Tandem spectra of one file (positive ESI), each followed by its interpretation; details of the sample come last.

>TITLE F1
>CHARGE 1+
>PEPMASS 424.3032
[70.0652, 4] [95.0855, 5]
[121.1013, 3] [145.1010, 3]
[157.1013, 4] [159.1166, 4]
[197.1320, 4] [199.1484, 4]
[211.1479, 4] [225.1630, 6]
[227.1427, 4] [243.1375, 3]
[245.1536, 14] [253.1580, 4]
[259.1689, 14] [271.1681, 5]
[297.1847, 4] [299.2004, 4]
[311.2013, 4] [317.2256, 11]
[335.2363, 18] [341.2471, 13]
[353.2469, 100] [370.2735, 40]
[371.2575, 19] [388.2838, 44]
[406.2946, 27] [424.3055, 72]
[M+H]+ of C24H41NO5; a weak lead is CC(CCC(=O)O)C1CCC2C3C(O)CC4CC(O)C(N)CC4(C)C3CC(O)C12C or something close to it. Likely class: Steroids and steroid derivatives. RT 4.0 min.
Fragment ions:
- 424.3055: precursor
- 406.2946: C24H40NO4+ loss of H2O
- 388.2838: C24H38NO3+ loss of 2 H2O
- 371.2575: C24H35O3+ loss of 2 H2O + NH3
- 370.2735: C24H36NO2+ loss of 3 H2O
- 353.2469: C24H33O2+ loss of H9NO3
- 341.2471: C23H33O2+ loss of CH9NO3
- 335.2363: C24H31O+ loss of H11NO4
- 227.1427: C16H19O+
- 225.1630: C17H21+
- 95.0855: C7H11+
- 70.0652: C4H8N+
Structure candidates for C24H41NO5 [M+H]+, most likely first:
- 0.30 CC(CCC(=O)O)C1CCC2C3C(O)CC4CC(O)CC(N)C4(C)C3CC(O)C12C
- 0.10 CC(CCC(=O)O)C1CCC2C3C(O)CC4CC(N)(O)CCC4(C)C3CC(O)C12C
- 0.07 CC(CCC(=O)O)C1CCC2C3C(O)CC4CC(O)C(N)CC4(C)C3CC(O)C12C
- 0.03 CC(CCC(=O)O)C1CCC2(N)C3C(O)CC4CC(O)CCC4(C)C3CC(O)C12C
- 0.50 other

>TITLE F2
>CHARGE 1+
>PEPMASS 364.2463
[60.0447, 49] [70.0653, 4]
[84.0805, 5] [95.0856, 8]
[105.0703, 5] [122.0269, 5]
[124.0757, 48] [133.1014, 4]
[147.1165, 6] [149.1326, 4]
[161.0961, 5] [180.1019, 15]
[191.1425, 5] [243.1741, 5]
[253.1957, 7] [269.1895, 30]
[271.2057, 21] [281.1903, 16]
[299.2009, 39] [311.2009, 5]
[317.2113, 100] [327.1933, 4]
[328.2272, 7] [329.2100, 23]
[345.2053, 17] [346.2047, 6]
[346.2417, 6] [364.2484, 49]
Likely formula C21H33NO4 ([M+H]+, ion C21H34NO4+). Likely class: Steroids and steroid derivatives. RT 4.0 min.
Fragment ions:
- 364.2484: precursor
- 329.2100: C21H29O3+ loss of H2O + NH3
- 328.2272: C21H30NO2+ loss of 2 H2O
- 317.2113: C20H29O3+ loss of CH5NO
- 311.2009: C21H27O2+ loss of 2 H2O + NH3
- 299.2009: C20H27O2+ loss of CH7NO2
- 281.1903: C20H25O+ loss of CH9NO3
- 271.2057: C19H27O+ loss of C2H7NO3
- 269.1895: C19H25O+ loss of C2H9NO3
- 253.1957: C19H25+
- 243.1741: C17H23O+
- 191.1425: C13H19O+
- 180.1019: C10H14NO2+
- 161.0961: C11H13O+
- 149.1326: C11H17+
- 147.1165: C11H15+
- 133.1014: C10H13+
- 124.0757: C7H10NO+
- 105.0703: C8H9+
- 95.0856: C7H11+
- 84.0805: C5H10N+
- 70.0653: C4H8N+
- 60.0447: C2H6NO+

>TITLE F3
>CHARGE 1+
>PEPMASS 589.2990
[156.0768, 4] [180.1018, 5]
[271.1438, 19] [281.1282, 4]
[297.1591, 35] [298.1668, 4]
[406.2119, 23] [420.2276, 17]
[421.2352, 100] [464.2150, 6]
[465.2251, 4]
Likely formula C33H40N4O6 ([M+H]+, ion C33H41N4O6+). Likely class: Tetrapyrroles and derivatives. RT 4.0 min.
Fragment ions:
- 421.2352: C25H31N3O3+•
- 420.2276: C25H30N3O3+
- 406.2119: C24H28N3O3+
- 297.1591: C18H21N2O2+
- 281.1282: C17H17N2O2+
- 271.1438: C16H19N2O2+
- 180.1018: C10H14NO2+
- 156.0768: C6H10N3O2+
Structure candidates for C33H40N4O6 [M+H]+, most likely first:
- 0.15 C=CC1=C(C)C(CC2=NC(=Cc3[nH]c(CC4NC(=O)C(C)=C4CC)c(C)c3CCC(=O)O)C(CCC(=O)O)=C2C)NC1=O
- 0.85 other

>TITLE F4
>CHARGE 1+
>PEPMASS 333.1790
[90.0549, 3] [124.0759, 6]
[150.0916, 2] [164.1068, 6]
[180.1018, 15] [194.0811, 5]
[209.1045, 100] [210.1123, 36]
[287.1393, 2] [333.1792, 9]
Ranked ion formulas (unconfirmed): C18H25N2O4+ 0.86. Top candidate: [M+H]+ of C18H24N2O4. If C18H25N2O4+: fragments: 210.1123 C11H16NO3+, 194.0811 C10H12NO3+, 180.1018 C10H14NO2+, 164.1068 C10H14NO+, 124.0759 C7H10NO+. RT 4.0 min.

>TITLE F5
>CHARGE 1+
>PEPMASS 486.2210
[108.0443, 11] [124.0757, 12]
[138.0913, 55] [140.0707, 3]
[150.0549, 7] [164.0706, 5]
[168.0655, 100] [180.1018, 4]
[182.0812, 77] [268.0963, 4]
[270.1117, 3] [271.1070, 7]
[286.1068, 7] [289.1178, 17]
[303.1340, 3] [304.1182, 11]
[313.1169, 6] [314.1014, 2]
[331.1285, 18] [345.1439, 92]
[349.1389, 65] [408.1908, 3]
Ranked ion formulas (unconfirmed): C25H32N3O7+ 0.42. Small ions: 168.0655 C8H10NO3+, 138.0913 C8H12NO+, 124.0757 C7H10NO+, 108.0443 C6H6NO+. RT 4.0 min.

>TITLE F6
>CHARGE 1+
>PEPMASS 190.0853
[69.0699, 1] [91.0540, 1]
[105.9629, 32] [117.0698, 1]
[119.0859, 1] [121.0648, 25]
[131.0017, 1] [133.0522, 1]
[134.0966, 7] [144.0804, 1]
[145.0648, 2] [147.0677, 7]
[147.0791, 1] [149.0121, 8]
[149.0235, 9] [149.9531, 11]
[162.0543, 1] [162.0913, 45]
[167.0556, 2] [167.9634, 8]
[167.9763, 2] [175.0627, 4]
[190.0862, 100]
Likely formula C11H11NO2 ([M+H]+, ion C11H12NO2+). RT 4.0 min.
Fragment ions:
- 190.0862: precursor
- 162.0913: C10H12NO+ loss of CO
- 147.0677: C9H9NO+•
- 145.0648: C10H9O+ loss of CH3NO
- 134.0966: C9H12N+ loss of C2O2
- 121.0648: C8H9O+ loss of C3H3NO

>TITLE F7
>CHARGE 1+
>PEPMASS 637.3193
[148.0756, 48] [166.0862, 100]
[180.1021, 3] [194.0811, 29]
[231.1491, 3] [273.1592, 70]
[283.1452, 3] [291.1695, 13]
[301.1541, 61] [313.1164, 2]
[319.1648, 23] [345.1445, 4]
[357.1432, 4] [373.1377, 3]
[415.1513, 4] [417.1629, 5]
Ion formula probably C34H45N4O8+. RT 4.0 min.
Fragment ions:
- 357.1432: C19H21N2O5+
- 319.1648: C17H23N2O4+
- 301.1541: C17H21N2O3+
- 291.1695: C16H23N2O3+
- 273.1592: C16H21N2O2+
- 194.0811: C10H12NO3+
- 166.0862: C9H12NO2+
- 148.0756: C9H10NO+

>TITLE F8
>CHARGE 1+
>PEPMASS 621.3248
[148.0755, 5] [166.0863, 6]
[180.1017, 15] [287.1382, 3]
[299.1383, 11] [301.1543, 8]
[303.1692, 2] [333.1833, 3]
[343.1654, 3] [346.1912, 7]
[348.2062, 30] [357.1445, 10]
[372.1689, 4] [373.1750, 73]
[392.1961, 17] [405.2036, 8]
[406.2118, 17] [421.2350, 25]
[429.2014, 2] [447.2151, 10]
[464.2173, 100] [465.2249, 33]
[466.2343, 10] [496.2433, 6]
Ion formula probably C34H45N4O7+. RT 4.1 min.
Fragment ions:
- 496.2433: C27H34N3O6+
- 466.2343: C26H32N3O5+
- 465.2249: C26H31N3O5+•
- 464.2173: C26H30N3O5+
- 421.2350: C25H31N3O3+•
- 406.2118: C24H28N3O3+
- 392.1961: C23H26N3O3+
- 373.1750: C20H25N2O5+
- 357.1445: C19H21N2O5+
- 348.2062: C22H26N3O+
- 346.1912: C22H24N3O+
- 301.1543: C17H21N2O3+
- 299.1383: C17H19N2O3+
- 180.1017: C10H14NO2+
- 166.0863: C9H12NO2+
- 148.0755: C9H10NO+

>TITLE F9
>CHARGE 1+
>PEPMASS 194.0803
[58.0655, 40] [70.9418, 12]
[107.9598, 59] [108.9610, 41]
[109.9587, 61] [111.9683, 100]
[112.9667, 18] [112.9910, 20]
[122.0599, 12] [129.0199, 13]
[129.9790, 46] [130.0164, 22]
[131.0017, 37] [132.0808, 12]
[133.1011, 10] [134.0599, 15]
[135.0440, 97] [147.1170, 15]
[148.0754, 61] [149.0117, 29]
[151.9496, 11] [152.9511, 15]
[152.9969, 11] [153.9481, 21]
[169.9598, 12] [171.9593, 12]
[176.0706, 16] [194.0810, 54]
The ion is C10H12NO3+. RT 4.1 min.

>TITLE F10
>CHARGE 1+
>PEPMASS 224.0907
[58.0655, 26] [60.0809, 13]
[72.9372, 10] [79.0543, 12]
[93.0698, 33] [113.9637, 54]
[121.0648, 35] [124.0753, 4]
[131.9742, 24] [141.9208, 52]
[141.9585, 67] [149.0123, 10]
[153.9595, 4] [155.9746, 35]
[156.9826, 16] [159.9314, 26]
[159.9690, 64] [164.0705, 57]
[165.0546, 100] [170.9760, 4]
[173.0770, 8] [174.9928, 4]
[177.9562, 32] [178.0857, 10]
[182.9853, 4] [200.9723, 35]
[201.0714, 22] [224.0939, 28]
Ion formula probably C11H14NO4+. RT 4.1 min.

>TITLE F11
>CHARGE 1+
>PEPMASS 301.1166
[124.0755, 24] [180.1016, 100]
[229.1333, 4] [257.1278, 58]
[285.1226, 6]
Ion formula probably C16H17N2O4+. RT 4.1 min.
Fragment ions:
- 257.1278: C15H17N2O2+ loss of CO2
- 180.1016: C10H14NO2+
- 124.0755: C7H10NO+

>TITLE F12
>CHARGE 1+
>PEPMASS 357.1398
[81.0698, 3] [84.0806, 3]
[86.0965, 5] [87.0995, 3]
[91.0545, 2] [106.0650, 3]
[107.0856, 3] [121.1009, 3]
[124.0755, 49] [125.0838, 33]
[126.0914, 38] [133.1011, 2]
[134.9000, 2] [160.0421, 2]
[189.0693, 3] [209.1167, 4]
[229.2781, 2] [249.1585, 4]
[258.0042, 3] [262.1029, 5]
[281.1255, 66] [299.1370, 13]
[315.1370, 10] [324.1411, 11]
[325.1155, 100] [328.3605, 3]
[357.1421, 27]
Likely formula C17H22N2O5 ([M+Na]+, ion C17H22N2NaO5+). A better scan would help confirm this. RT 4.1 min.
Fragment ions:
- 357.1421: precursor
- 325.1155: C16H18N2NaO4+ loss of CH4O
- 299.1370: C15H20N2NaO3+ loss of C2H2O2
- 281.1255: C15H18N2NaO2+ loss of C2H4O3
- 126.0914: C7H12NO+
- 124.0755: C7H10NO+
- 86.0965: C5H12N+

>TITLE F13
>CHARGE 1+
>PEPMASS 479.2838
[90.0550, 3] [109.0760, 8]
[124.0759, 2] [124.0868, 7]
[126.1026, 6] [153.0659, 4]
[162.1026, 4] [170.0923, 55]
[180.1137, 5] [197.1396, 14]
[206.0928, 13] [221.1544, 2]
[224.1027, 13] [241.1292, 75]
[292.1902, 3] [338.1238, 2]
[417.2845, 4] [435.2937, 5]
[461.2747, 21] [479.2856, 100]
Ion formula probably C24H39N4O6+. RT 4.1 min.
Fragment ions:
- 479.2856: precursor
- 461.2747: C24H37N4O5+ loss of H2O
- 417.2845: C23H37N4O3+ loss of CH2O3
- 292.1902: C17H26NO3+
- 241.1292: C10H17N4O3+
- 224.1027: C10H14N3O3+
- 206.0928: C10H12N3O2+
- 197.1396: C9H17N4O+
- 180.1137: C9H14N3O+
- 170.0923: C7H12N3O2+
- 162.1026: C9H12N3+
- 153.0659: C7H9N2O2+
- 126.1026: C6H12N3+
- 124.0868: C6H10N3+
- 109.0760: C6H9N2+
- 90.0550: C3H8NO2+

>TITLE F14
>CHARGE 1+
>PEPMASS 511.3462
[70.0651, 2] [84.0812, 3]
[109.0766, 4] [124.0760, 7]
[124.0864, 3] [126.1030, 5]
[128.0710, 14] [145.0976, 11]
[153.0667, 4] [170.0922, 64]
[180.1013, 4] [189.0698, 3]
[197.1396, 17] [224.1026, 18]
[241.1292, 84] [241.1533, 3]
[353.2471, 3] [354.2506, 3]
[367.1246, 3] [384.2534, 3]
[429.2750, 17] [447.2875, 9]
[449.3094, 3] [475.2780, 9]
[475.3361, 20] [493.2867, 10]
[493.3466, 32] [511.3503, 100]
Small ions: 170.0922 C7H12N3O2+, 145.0976 C6H13N2O2+, 128.0710 C6H10NO2+, 124.0760 C7H10NO+. RT 4.1 min.

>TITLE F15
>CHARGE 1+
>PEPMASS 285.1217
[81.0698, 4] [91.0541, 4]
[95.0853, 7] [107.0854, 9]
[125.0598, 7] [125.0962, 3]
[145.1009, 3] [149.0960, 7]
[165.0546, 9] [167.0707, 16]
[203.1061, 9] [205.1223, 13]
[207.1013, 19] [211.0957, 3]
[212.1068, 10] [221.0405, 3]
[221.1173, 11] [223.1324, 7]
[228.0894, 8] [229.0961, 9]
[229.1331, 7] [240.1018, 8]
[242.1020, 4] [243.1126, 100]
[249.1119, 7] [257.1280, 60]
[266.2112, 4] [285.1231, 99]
Ion formula probably C16H17N2O3+. Another ion of the same compound would help confirm this. RT 4.1 min.
Fragment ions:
- 285.1231: precursor
- 257.1280: C15H17N2O2+ loss of CO
- 243.1126: C14H15N2O2+ loss of C2H2O
- 240.1018: C15H14NO2+ loss of CH3NO
- 229.1331: C14H17N2O+ loss of C2O2
- 229.0961: C13H13N2O2+ loss of C3H4O
- 212.1068: C14H14NO+ loss of C2H3NO2
- 207.1013: C12H15O3+ loss of C4H2N2
- 203.1061: C13H15O2+ loss of C3H2N2O
- 167.0707: C9H11O3+
- 165.0546: C9H9O3+
- 149.0960: C10H13O+
- 125.0598: C7H9O2+
- 107.0854: C8H11+
- 95.0853: C7H11+

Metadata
Source: Panthera leo
Instrument: Q Exactive
Material: feces
Method: LC-MS/MS, Q Exactive, DDA
Extract: 50% methanol
Data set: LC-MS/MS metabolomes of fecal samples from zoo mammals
Keywords: Feces
